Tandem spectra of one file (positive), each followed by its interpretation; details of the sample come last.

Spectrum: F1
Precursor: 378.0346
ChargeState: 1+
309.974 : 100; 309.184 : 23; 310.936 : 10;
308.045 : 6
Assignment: Reads as inorganic or metal-containing ion. Estimated probability 0.65. Observed at 7.8 min. Collision energy 35.

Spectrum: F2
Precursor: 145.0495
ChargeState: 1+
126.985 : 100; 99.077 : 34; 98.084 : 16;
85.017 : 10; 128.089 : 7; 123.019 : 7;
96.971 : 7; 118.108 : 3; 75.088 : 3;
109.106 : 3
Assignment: Best ion formula, uncertain: C6H9O4+. A better scan would help confirm this. Some main peaks are unassigned, so the spectrum may be mixed. Observed at 7.7 min. Collision energy 35.

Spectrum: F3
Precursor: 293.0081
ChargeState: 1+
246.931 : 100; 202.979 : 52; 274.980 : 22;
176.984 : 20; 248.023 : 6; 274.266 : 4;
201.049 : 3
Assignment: Reads as inorganic or metal-containing ion. A better scan would help confirm this. Estimated probability 0.78. Observed at 7.9 min. Collision energy 35.

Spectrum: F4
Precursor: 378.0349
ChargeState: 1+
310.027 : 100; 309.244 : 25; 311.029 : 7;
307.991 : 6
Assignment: Reads as inorganic or metal-containing ion. A better scan would help confirm this. Estimated probability 0.78. Observed at 7.6 min. Collision energy 35.

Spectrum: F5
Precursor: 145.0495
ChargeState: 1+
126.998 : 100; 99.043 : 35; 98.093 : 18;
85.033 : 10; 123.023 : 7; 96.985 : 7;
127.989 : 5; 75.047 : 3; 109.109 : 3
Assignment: Best ion formula, uncertain: C6H9O4+. Some main peaks are unassigned, so the spectrum may be mixed. Observed at 7.9 min. Collision energy 35.

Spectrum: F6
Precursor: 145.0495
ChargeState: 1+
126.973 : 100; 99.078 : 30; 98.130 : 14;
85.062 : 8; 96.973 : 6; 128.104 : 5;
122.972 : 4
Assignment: Best ion formula, uncertain: C6H9O4+. Some main peaks are unassigned, so the spectrum may be mixed. Observed at 7.7 min. Collision energy 35.

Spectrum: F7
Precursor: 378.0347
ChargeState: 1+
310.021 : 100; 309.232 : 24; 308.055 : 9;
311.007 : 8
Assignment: Reads as inorganic or metal-containing ion. A better scan would help confirm this. Estimated probability 0.78. Observed at 7.7 min. Collision energy 35.

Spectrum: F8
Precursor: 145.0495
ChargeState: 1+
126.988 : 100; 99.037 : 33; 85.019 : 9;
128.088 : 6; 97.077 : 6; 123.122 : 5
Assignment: Best ion formula, uncertain: C6H9O4+. A better scan would help confirm this. Some main peaks are unassigned, so the spectrum may be mixed. Observed at 7.8 min. Collision energy 35.

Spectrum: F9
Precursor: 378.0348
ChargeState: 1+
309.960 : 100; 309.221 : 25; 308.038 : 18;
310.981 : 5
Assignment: Reads as inorganic or metal-containing ion. A better scan would help confirm this. Estimated probability 0.78. Observed at 7.7 min. Collision energy 35.

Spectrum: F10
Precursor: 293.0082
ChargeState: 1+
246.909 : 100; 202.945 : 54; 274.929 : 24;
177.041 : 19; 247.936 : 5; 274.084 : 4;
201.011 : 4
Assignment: Reads as inorganic or metal-containing ion. A better scan would help confirm this. Estimated probability 0.78. Observed at 7.6 min. Collision energy 35.

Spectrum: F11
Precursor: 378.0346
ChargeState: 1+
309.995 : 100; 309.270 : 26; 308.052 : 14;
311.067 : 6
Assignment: Reads as inorganic or metal-containing ion. A better scan would help confirm this. Estimated probability 0.78. Observed at 7.7 min. Collision energy 35.

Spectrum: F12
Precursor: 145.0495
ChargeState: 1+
127.040 : 100 [C6H7O3+ (loss of H2O)]; 99.015 : 31; 98.088 : 13;
85.024 : 9; 123.022 : 7; 97.031 : 6;
128.087 : 6; 118.064 : 3
Assignment: Best ion formula, uncertain: C6H9O4+. Estimated probability 0.59. Observed at 7.8 min. Collision energy 35.

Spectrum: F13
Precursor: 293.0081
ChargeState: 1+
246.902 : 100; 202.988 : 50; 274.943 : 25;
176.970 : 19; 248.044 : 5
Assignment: Reads as inorganic or metal-containing ion. Estimated probability 0.65. Observed at 7.8 min. Collision energy 35.

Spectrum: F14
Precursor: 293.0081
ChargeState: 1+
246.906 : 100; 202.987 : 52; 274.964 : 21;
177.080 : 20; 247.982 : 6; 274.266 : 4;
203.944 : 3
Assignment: Reads as inorganic or metal-containing ion. A better scan would help confirm this. Estimated probability 0.78. Observed at 7.7 min. Collision energy 35.

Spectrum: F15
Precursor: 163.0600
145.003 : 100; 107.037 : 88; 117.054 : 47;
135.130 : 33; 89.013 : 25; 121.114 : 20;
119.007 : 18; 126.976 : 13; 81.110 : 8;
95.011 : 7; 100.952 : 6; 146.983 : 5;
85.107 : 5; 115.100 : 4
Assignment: Composition C6H11O5+; not identified further. Another ion of the same compound would help confirm this. Some main peaks are unassigned, so the spectrum may be mixed. Observed at 7.7 min. Collision energy 35.

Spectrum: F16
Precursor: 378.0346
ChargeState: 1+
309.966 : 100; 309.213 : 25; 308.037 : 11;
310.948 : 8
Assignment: Reads as inorganic or metal-containing ion. Estimated probability 0.65. Observed at 7.9 min. Collision energy 35.

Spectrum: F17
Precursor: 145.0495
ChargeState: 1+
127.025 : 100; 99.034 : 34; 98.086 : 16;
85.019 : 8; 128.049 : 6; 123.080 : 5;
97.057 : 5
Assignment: Best ion formula, uncertain: C6H9O4+. A better scan would help confirm this. Some main peaks are unassigned, so the spectrum may be mixed. Observed at 7.8 min. Collision energy 35.

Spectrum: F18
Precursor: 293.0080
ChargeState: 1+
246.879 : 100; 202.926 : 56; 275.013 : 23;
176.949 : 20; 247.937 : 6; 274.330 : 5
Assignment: Reads as inorganic or metal-containing ion. A better scan would help confirm this. Estimated probability 0.78. Observed at 7.9 min. Collision energy 35.

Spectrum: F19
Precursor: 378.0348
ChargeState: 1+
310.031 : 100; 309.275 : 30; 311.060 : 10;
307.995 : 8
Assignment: Reads as inorganic or metal-containing ion. A better scan would help confirm this. Estimated probability 0.78. Observed at 7.6 min. Collision energy 35.

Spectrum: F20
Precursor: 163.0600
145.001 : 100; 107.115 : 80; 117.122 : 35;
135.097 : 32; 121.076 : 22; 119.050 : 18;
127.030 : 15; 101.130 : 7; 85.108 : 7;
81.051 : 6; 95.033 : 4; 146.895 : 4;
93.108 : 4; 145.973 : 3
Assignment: Best ion formula, uncertain: C6H11O5+. Another ion of the same compound would help confirm this. Some main peaks are unassigned, so the spectrum may be mixed. Observed at 7.7 min. Collision energy 35.

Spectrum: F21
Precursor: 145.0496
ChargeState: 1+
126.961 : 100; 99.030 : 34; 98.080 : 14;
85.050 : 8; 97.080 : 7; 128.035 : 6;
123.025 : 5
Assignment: Best ion formula, uncertain: C6H9O4+. A better scan would help confirm this. Some main peaks are unassigned, so the spectrum may be mixed. Observed at 7.7 min. Collision energy 35.

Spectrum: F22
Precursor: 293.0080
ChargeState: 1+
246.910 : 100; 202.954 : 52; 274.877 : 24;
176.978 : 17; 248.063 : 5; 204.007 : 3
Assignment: Reads as inorganic or metal-containing ion. Estimated probability 0.65. Observed at 7.7 min. Collision energy 35.

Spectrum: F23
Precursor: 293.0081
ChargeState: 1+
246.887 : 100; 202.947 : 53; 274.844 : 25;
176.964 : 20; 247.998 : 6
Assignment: Reads as inorganic or metal-containing ion. Estimated probability 0.80. Observed at 7.8 min. Collision energy 35.

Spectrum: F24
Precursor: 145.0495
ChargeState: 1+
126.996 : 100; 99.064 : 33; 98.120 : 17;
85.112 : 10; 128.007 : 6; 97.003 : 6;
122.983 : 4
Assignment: Best ion formula, uncertain: C6H9O4+. A better scan would help confirm this. Some main peaks are unassigned, so the spectrum may be mixed. Observed at 7.6 min. Collision energy 35.

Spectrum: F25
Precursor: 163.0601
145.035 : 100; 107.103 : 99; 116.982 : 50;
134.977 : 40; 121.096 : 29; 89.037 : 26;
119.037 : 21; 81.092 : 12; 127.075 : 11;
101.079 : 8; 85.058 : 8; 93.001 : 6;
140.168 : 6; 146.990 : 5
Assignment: Best ion formula, uncertain: C6H11O5+. Another ion of the same compound would help confirm this. Some main peaks are unassigned, so the spectrum may be mixed. Observed at 7.8 min. Collision energy 35.

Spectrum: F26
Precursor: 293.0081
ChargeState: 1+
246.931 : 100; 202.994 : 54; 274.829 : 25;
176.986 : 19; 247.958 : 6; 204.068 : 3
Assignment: Reads as inorganic or metal-containing ion. Estimated probability 0.80. Observed at 7.7 min. Collision energy 35.

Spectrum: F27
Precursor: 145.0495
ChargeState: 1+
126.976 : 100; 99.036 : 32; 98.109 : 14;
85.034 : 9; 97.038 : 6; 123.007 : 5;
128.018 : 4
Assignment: Best ion formula, uncertain: C6H9O4+. Some main peaks are unassigned, so the spectrum may be mixed. Observed at 7.7 min. Collision energy 35.

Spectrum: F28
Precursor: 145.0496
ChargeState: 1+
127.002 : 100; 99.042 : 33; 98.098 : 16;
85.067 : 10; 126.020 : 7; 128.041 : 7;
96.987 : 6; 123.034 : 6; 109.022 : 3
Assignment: Best ion formula, uncertain: C6H9O4+. Some main peaks are unassigned, so the spectrum may be mixed. Observed at 7.6 min. Collision energy 35.

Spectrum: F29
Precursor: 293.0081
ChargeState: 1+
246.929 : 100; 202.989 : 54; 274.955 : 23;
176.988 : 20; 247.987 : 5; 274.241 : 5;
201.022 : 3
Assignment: Reads as inorganic or metal-containing ion. Estimated probability 0.80. Observed at 7.6 min. Collision energy 35.

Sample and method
Listed for the study as a whole: Jatropha curcas, blank sample
Acquired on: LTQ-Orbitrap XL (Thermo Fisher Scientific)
Sample metadata: tissue: fruit; organism: Jatropha curcas; dev stage: stage 2; isolate: KDRI2022_SE15_JC0002
Study: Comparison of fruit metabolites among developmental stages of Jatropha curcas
